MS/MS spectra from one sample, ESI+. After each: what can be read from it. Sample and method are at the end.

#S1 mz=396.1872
HIGH [> 40 %] at m/z 200.1286 [C10H18NO3+],246.1338 [C11H20NO5+].
MID [10–40 %] at m/z 131.0575,218.1389 [C10H20NO4+],228.1232 [C11H18NO4+],247.1359,332.1690 [C15H26NO7+ loss of CH2O2 + H2O].
LOW [≤ 10 %] at m/z 86.0960 [C5H12N+],132.1012 [C6H14NO2+],182.1169 [C10H16NO2+],190.0710 [C7H12NO5+],201.1319,210.1156,229.1253.
C16H30NO10+; most likely C16H29NO10 as [M+H]+. No structure assigned. Confidence 0.81. It comes off at 0.9 min.

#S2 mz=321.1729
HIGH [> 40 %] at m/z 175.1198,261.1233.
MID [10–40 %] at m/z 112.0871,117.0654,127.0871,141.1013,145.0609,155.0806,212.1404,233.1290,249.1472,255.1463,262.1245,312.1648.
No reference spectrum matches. Formula: undetermined. Fragments with one fitting formula: 127.0871 C6H11N2O+, 117.0654 C4H9N2O2+. It comes off at 1.0 min.

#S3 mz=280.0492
HIGH [> 40 %] at m/z 84.9582,86.0053 [C3H4NS+],100.0217 [C4H6NS+],132.0101,144.0119 [C5H6NO2S+],170.0298 [C3H8NO7+],198.0228 [C8H8NO3S+ loss of CH6O4],232.0293.
MID [10–40 %] at m/z 85.0285 [C4H5O2+],112.0204,129.1016,142.0296,174.0244,257.0466.
Tentative composition C9H14NO7S+. Confidence 0.59. It comes off at 1.0 min.
Ranked candidates for C9H13NO7S [M+H]+: O=C(O)C1CSC2C(O)C(O)C(O)C(O)C(=O)N12 0.15 | O=C(O)C1CSC(C2OC(O)C(O)C(O)C2O)=N1 (in silico) 0.07 | O=C(O)C1CSC(C(O)C2OC(=O)C(O)C2O)N1 0.05 | not listed 0.73

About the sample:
Acquired on: maXis
Extract: methanol
Run type: medium control
Time: 72 h anaerobic incubation
Method: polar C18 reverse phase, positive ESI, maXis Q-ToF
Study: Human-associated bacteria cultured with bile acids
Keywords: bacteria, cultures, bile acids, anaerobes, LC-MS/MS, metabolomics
